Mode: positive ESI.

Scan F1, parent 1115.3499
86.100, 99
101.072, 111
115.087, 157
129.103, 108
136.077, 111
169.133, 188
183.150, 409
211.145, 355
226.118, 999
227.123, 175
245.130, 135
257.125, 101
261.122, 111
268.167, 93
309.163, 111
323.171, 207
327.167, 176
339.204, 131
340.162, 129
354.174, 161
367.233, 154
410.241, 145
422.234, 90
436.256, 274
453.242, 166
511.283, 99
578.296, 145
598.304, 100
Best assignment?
Low-mass fragments fit 115.087 C5H11N2O+, 101.072 C4H9N2O+. Eluted at 5.1 min.

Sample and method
Organism or sample type: Homo sapiens
Acquired on: maXis
Extract: methanol-water (4:1)
Material: breast milk
Method: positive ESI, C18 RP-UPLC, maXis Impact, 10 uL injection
Clinical group: healthy
Tags: breast milk, GNPS, SEED CMI
